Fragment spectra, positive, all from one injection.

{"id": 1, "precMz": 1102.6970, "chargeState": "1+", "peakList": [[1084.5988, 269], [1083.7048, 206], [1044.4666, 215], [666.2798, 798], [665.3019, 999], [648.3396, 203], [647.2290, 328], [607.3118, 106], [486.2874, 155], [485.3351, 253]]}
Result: [M+H]+ of C60H92N8O11; a weak lead is Aureobasidin A, CCC(C)C1NC(=O)C2CCCN2C(=O)C(Cc2ccccc2)N(C)C(=O)C(Cc2ccccc2)NC(=O)C(C(C)C)N(C)C(=O)C(C(C)CC)OC(=O)C(C(C)(C)O)N(C)C(=O)C(CC(C)C)NC(=O)C(C(C)C)N(C)C1=O or something close to it. The selected precursor is its M+1 isotope peak. Estimated probability 0.52. Retention 11.7 min. Energy setting: 35.

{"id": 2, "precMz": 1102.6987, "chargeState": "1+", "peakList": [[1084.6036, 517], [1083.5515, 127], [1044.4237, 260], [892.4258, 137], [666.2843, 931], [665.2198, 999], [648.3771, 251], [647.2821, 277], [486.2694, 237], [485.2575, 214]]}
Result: [M+H]+ of C60H92N8O11; a weak lead is Aureobasidin A, CCC(C)C1NC(=O)C2CCCN2C(=O)C(Cc2ccccc2)N(C)C(=O)C(Cc2ccccc2)NC(=O)C(C(C)C)N(C)C(=O)C(C(C)CC)OC(=O)C(C(C)(C)O)N(C)C(=O)C(CC(C)C)NC(=O)C(C(C)C)N(C)C1=O or something close to it. The selected precursor is its M+1 isotope peak. Estimated probability 0.52. Retention 11.7 min. Energy setting: 35.

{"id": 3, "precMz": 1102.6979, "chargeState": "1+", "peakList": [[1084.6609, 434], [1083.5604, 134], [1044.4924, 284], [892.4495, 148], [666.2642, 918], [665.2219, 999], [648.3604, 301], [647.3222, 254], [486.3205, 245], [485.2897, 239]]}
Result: [M+H]+ of C60H92N8O11; a weak lead is Aureobasidin A, CCC(C)C1NC(=O)C2CCCN2C(=O)C(Cc2ccccc2)N(C)C(=O)C(Cc2ccccc2)NC(=O)C(C(C)C)N(C)C(=O)C(C(C)CC)OC(=O)C(C(C)(C)O)N(C)C(=O)C(CC(C)C)NC(=O)C(C(C)C)N(C)C1=O or something close to it. The selected precursor is its M+1 isotope peak. Estimated probability 0.52. Retention 11.8 min. Energy setting: 35.

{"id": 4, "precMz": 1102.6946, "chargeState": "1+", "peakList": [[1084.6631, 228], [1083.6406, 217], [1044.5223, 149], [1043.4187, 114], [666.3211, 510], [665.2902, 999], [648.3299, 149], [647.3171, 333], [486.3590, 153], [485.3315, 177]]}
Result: [M+H]+ of C60H92N8O11; a weak lead is Aureobasidin A, CCC(C)C1NC(=O)C2CCCN2C(=O)C(Cc2ccccc2)N(C)C(=O)C(Cc2ccccc2)NC(=O)C(C(C)C)N(C)C(=O)C(C(C)CC)OC(=O)C(C(C)(C)O)N(C)C(=O)C(CC(C)C)NC(=O)C(C(C)C)N(C)C1=O or something close to it. The selected precursor is its M+1 isotope peak. Estimated probability 0.52. Retention 11.9 min. Energy setting: 35.

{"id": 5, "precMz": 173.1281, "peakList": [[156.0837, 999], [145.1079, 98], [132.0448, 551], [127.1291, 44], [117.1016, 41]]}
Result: Best ion formula, uncertain: C8H17N2O2+. This scan alone may not settle the call. Much of the strong signal is not assigned to this ion. Retention 11.9 min. Energy setting: 35.

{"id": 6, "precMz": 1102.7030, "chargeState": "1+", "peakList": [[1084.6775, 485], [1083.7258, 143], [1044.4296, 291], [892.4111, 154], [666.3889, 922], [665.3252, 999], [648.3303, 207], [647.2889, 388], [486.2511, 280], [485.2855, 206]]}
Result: [M+H]+ of C60H92N8O11; a weak lead is Aureobasidin A, CCC(C)C1NC(=O)C2CCCN2C(=O)C(Cc2ccccc2)N(C)C(=O)C(Cc2ccccc2)NC(=O)C(C(C)C)N(C)C(=O)C(C(C)CC)OC(=O)C(C(C)(C)O)N(C)C(=O)C(CC(C)C)NC(=O)C(C(C)C)N(C)C1=O or something close to it. The selected precursor is its M+1 isotope peak. Estimated probability 0.52. Retention 11.9 min. Energy setting: 35.

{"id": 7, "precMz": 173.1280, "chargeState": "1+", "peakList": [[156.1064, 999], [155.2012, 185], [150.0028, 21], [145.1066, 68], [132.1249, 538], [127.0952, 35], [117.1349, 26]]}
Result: Ion formula C8H17N2O2+; adduct and structure open. This scan alone may not settle the call. Much of the strong signal is not assigned to this ion. Retention 11.9 min. Energy setting: 35.

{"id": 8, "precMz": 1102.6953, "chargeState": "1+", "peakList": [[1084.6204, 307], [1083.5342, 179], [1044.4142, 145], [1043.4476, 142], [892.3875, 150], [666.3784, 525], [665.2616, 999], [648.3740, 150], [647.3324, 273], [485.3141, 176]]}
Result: [M+H]+ of C60H92N8O11; a weak lead is Aureobasidin A, CCC(C)C1NC(=O)C2CCCN2C(=O)C(Cc2ccccc2)N(C)C(=O)C(Cc2ccccc2)NC(=O)C(C(C)C)N(C)C(=O)C(C(C)CC)OC(=O)C(C(C)(C)O)N(C)C(=O)C(CC(C)C)NC(=O)C(C(C)C)N(C)C1=O or something close to it. The selected precursor is its M+1 isotope peak. Estimated probability 0.52. Retention 12.0 min. Energy setting: 35.

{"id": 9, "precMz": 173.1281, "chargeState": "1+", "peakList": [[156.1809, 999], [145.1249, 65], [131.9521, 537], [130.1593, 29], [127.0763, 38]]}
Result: Ion formula C8H17N2O2+; adduct and structure open. This scan alone may not settle the call. Much of the strong signal is not assigned to this ion. Retention 12.0 min. Energy setting: 35.

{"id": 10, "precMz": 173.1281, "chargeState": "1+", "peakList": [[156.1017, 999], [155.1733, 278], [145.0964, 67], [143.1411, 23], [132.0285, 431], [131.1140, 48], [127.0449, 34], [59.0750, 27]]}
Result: Ion formula C8H17N2O2+; adduct and structure open. This scan alone may not settle the call. Estimated probability 0.97. Retention 12.1 min. Energy setting: 35.
Fragment ions: 145.0964 C6H13N2O2+ (C2H4 lost); 156.1017 C8H14NO2+ (NH3 lost)

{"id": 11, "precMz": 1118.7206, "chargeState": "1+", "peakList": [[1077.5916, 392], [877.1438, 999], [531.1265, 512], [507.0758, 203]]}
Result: Best ion formula, uncertain: C60H96N9O11+. Another ion of the same compound would help confirm this. Much of the strong signal is not assigned to this ion. Retention 12.1 min. Energy setting: 35.

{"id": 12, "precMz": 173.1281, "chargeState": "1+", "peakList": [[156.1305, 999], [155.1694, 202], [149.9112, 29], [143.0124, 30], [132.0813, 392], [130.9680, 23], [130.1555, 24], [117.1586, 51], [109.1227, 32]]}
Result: Ion formula C8H17N2O2+; adduct and structure open. This scan alone may not settle the call. Much of the strong signal is not assigned to this ion. Retention 12.1 min. Energy setting: 35.

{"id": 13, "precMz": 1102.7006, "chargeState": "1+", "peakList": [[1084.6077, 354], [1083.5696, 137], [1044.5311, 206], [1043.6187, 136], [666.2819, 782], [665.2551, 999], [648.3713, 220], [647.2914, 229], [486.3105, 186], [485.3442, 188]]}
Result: [M+H]+ of C60H92N8O11; a weak lead is Aureobasidin A, CCC(C)C1NC(=O)C2CCCN2C(=O)C(Cc2ccccc2)N(C)C(=O)C(Cc2ccccc2)NC(=O)C(C(C)C)N(C)C(=O)C(C(C)CC)OC(=O)C(C(C)(C)O)N(C)C(=O)C(CC(C)C)NC(=O)C(C(C)C)N(C)C1=O or something close to it. The selected precursor is its M+1 isotope peak. Estimated probability 0.51. Retention 12.1 min. Energy setting: 35.

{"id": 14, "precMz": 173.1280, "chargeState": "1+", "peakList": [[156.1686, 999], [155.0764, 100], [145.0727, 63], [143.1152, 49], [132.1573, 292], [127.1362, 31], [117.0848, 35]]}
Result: Ion formula C8H17N2O2+; adduct and structure open. This scan alone may not settle the call. Much of the strong signal is not assigned to this ion. Retention 12.1 min. Energy setting: 35.

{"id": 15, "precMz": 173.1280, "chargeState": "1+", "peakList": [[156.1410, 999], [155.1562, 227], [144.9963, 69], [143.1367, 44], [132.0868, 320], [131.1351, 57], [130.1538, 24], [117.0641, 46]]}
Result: Best ion formula, uncertain: C8H17N2O2+. This scan alone may not settle the call. Much of the strong signal is not assigned to this ion. Retention 12.1 min. Energy setting: 35.

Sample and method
Organism listed for the study: Brassica oleracea var. capitata
Mass spectrometer: LTQ-FT (Thermo Fisher Scientific)
Sample metadata: tissue: leaf; cultivar: Kinkei201gou; organism: Brassica oleracea var. capitata
Project: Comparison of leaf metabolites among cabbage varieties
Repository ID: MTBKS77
